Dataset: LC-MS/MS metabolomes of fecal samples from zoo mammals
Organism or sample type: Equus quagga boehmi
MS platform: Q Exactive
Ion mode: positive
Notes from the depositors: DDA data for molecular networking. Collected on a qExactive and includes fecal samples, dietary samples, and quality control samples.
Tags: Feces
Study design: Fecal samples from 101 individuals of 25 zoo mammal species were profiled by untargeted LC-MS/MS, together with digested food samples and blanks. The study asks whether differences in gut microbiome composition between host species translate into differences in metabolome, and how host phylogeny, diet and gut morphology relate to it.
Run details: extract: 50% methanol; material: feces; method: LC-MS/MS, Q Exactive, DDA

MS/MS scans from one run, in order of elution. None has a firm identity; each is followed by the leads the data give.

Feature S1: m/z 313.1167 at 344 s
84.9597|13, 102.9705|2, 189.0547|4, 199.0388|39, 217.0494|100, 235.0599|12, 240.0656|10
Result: Tentative formulas, best first: C17H17N2O4+ 0.83. The first would be C17H16N2O4 as [M+H]+. Under C17H17N2O4+: assigned ions: 240.0656 C14H10NO3+, 217.0494 C12H9O4+, 199.0388 C12H7O3+. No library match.

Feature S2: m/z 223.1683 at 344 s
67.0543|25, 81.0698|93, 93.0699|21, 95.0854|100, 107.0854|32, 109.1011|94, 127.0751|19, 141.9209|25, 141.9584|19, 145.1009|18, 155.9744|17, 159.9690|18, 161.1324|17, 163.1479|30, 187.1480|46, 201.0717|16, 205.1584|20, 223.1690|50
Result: C14H23O2+; most likely C14H22O2 as [M+H]+. No structure assigned. Estimated probability 0.78.
Fragment ions: 67.0543 C5H7+; 81.0698 C6H9+; 93.0699 C7H9+; 95.0854 C7H11+; 107.0854 C8H11+; 109.1011 C8H13+; 127.0751 C7H11O2+; 145.1009 C11H13+; 161.1324 C12H17+; 163.1479 C12H19+; 187.1480 C14H19+; 205.1584 C14H21O+; 223.1690 precursor

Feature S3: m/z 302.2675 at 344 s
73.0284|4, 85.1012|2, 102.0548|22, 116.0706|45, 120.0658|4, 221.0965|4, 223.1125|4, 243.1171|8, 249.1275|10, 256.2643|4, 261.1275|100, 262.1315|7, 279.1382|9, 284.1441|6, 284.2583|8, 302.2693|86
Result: The ion is C17H36NO3+.

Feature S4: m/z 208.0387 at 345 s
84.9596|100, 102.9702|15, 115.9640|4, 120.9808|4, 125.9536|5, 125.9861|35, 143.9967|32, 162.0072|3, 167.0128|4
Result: Probably not a sample metabolite as such: calcium adduct ion, CaC7H10N3O2+. Estimated probability 0.80.

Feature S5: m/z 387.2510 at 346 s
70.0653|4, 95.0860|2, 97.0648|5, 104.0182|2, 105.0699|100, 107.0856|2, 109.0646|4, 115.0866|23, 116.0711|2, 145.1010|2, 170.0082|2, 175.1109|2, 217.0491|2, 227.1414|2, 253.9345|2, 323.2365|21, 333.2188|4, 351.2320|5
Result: C24H35O4+; most likely C24H34O4 as [M+H]+. No structure assigned. Class: Steroids and steroid derivatives. Estimated probability 0.82.
Fragment ions: 97.0648 C6H9O+; 105.0699 C8H9+; 109.0646 C7H9O+; 323.2365 C23H31O+; 351.2320 C24H31O2+
Possible structures for C24H34O4 [M+H]+ (probability): 3,12-Dioxochol-4-en-24-oic Acid, CC(CCC(=O)O)C1CCC2C3CCC4=CC(=O)CCC4(C)C3CC(=O)C12C 0.37; CC12CCC(=O)C=C1CCC1C2CCC2(C)C1C1CCC1C2(O)CCC(=O)O 0.05; other 0.58

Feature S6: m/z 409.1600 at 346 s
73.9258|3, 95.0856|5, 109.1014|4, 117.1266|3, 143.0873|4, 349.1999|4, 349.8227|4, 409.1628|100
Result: Ion formula probably C22H26NaO6+.

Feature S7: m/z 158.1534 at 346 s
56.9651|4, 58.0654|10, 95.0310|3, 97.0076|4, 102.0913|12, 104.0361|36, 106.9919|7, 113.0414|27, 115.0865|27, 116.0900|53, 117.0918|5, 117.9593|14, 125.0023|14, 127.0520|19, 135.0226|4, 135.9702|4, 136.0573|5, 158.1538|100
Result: Ion formula probably C9H20NO+. Some main peaks are unassigned, so the spectrum may be mixed.

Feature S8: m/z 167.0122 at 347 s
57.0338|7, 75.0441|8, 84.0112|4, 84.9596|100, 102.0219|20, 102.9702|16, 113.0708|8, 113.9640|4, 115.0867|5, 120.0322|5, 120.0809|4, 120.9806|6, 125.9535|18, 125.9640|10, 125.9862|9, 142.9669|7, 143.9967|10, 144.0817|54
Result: Probably not a sample metabolite as such: calcium adduct ion, CaC5H7N2O2+. Estimated probability 0.60.

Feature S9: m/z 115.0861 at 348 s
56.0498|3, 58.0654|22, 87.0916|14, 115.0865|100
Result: C5H11N2O+; most likely C5H10N2O as [M+H]+. No structure assigned. Estimated probability 0.90.
Fragment ions: 56.0498 C3H6N+; 58.0654 C3H8N+; 87.0916 C4H11N2+; 115.0865 precursor
Possible structures for C5H10N2O [M+H]+ (probability): 1,3-Dimethyl-2-imidazolidinone, CN1CCN(C)C1=O 0.34; 1-methylpiperazin-2-one, CN1CCNCC1=O 0.07; other 0.59

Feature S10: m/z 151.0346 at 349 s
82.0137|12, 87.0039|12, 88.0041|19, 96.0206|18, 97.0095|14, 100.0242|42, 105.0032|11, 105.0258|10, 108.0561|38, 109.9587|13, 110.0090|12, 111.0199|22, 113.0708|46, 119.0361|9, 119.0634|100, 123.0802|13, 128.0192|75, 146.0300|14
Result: Formula: undetermined. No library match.

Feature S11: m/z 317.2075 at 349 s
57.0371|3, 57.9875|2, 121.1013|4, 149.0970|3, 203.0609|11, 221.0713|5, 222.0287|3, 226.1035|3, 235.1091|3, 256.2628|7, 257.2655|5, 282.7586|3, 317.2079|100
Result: The ion is C18H30NaO3+. Another ion of the same compound would help confirm this.

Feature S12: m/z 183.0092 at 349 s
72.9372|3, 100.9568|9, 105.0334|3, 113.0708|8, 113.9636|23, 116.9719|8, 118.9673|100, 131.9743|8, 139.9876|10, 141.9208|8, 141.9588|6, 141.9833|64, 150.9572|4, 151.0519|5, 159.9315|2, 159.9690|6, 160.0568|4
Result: Likely inorganic or metal-containing ion. Estimated probability 0.80.

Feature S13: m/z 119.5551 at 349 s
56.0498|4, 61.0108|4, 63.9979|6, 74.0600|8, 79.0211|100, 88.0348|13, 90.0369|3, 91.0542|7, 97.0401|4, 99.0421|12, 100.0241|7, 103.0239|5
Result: Formula: undetermined. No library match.

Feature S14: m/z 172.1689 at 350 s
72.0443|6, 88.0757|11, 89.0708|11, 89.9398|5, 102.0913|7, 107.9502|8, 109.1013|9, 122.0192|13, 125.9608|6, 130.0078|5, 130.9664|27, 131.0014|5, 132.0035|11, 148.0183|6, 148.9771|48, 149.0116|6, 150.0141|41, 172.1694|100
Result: C10H22NO+; most likely C10H21NO as [M+H]+. No structure assigned. Some main peaks are unassigned, so the spectrum may be mixed.

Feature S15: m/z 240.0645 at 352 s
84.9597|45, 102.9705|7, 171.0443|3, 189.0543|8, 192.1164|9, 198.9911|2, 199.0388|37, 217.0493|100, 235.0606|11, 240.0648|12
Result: Probably not a sample metabolite as such: calcium adduct ion, CaC8H14N3O3+. Estimated probability 0.84.

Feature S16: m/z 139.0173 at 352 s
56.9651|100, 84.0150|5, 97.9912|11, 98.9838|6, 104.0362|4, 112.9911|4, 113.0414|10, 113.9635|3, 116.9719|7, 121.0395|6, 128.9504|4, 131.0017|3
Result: Probably not a sample metabolite as such: calcium adduct ion, CaC4H7N2O+. Estimated probability 0.92.

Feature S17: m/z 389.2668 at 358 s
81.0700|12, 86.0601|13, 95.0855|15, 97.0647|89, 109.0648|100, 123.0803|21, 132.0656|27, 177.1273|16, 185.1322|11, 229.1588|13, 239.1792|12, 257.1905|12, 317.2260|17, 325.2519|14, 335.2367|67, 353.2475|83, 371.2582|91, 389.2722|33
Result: [M+H]+ of C24H36O4; a weak lead is 12beta-Hydroxy-3-oxochol-4-en-24-oic Acid, CC(CCC(=O)O)C1CCC2C3CCC4=CC(=O)CCC4(C)C3CC(O)C12C or something close to it. Class: Steroids and steroid derivatives. Estimated probability 0.51.
Fragment ions: 81.0700 C6H9+; 95.0855 C7H11+; 97.0647 C6H9O+; 109.0648 C7H9O+; 123.0803 C8H11O+; 177.1273 C12H17O+; 185.1322 C14H17+; 229.1588 C16H21O+; 239.1792 C18H23+; 257.1905 C18H25O+; 317.2260 C24H29+; 325.2519 C23H33O+; 335.2367 C24H31O+; 353.2475 C24H33O2+; 371.2582 C24H35O3+; 389.2722 precursor
Possible structures for C24H36O4 [M+H]+ (probability): 12beta-Hydroxy-3-oxochol-4-en-24-oic Acid, CC(CCC(=O)O)C1CCC2C3CCC4=CC(=O)CCC4(C)C3CC(O)C12C 0.34; 6beta-Hydroxy-3-oxochol-4-en-24-oic Acid, CC(CCC(=O)O)C1CCC2C3CC(O)C4=CC(=O)CCC4(C)C3CCC12C 0.05; other 0.61

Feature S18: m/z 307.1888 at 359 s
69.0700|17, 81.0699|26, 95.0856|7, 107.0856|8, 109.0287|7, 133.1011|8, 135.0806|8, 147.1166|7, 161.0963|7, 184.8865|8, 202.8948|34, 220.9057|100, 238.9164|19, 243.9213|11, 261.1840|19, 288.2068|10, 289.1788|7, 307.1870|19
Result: The ion is C18H27O4+. Some main peaks are unassigned, so the spectrum may be mixed.

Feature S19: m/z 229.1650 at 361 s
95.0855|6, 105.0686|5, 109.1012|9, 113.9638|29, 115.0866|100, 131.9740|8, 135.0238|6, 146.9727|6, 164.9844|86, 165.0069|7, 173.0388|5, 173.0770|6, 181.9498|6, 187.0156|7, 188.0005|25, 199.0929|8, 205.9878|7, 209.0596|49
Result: The ion is C10H21N4O2+. A better scan would help confirm this. Some main peaks are unassigned, so the spectrum may be mixed.

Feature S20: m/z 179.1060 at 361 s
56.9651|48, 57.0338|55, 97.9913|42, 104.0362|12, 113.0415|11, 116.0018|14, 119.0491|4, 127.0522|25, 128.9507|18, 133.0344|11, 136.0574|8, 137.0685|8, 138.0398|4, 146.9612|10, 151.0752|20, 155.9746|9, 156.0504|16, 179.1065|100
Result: Ion formula probably C11H15O2+. The call may need more than this one scan.

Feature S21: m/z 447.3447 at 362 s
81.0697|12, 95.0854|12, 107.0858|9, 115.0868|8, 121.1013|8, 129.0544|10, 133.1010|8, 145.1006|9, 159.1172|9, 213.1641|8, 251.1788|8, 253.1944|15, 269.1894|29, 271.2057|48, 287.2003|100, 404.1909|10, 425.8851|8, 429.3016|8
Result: Ion formula probably C28H47O4+. A better scan would help confirm this. Estimated probability 0.81.
Fragment ions: 81.0697 C6H9+; 95.0854 C7H11+; 107.0858 C8H11+; 121.1013 C9H13+; 129.0544 C6H9O3+; 133.1010 C10H13+; 145.1006 C11H13+; 159.1172 C12H15+; 213.1641 C16H21+; 271.2057 C19H27O+; 287.2003 C19H27O2+

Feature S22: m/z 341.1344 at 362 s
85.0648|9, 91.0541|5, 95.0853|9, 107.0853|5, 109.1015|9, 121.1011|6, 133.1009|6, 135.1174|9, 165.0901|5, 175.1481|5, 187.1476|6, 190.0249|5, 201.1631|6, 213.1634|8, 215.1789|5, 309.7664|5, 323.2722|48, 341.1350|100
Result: By mass alone: 133.1009 C10H13+, 121.1011 C9H13+, 109.1015 C8H13+, 107.0853 C8H11+, 95.0853 C7H11+, 91.0541 C7H7+, 85.0648 C5H9O+. Formula: undetermined. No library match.

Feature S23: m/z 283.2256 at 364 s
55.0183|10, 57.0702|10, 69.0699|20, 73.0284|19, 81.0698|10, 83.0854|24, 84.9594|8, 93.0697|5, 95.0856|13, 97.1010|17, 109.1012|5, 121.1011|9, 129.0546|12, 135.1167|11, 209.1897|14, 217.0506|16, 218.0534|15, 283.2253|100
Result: Tentatively the lipid MG 14:1 (C17H32O4, [M+H-H2O]+). Estimated probability 0.59.
Fragment ions: 55.0183 C3H3O+; 57.0702 C4H9+; 69.0699 C5H9+; 73.0284 C3H5O2+; 81.0698 C6H9+; 83.0854 C6H11+; 93.0697 C7H9+; 95.0856 C7H11+; 97.1010 C7H13+; 109.1012 C8H13+; 121.1011 C9H13+; 129.0546 C6H9O3+; 135.1167 C10H15+; 209.1897 C14H25O+; 283.2253 precursor

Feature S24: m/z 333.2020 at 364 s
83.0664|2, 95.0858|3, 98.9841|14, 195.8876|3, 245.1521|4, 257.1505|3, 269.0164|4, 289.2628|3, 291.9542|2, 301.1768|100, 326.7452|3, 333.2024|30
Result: Ion formula probably C18H30NaO4+. Estimated probability 0.54.
Fragment ions: 301.1768 C17H26NaO3+; 333.2024 precursor

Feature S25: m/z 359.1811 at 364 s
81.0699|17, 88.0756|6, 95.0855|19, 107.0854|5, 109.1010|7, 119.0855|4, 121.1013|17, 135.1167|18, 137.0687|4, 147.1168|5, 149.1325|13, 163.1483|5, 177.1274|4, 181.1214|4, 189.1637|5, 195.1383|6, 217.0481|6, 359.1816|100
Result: Ion formula probably C19H28NaO5+. Estimated probability 0.68.
Fragment ions: 81.0699 C6H9+; 95.0855 C7H11+; 107.0854 C8H11+; 109.1010 C8H13+; 119.0855 C9H11+; 121.1013 C9H13+; 135.1167 C10H15+; 147.1168 C11H15+; 149.1325 C11H17+; 163.1483 C12H19+; 177.1274 C12H17O+; 181.1214 C11H17O2+; 189.1637 C14H21+; 195.1383 C12H19O2+; 359.1816 precursor
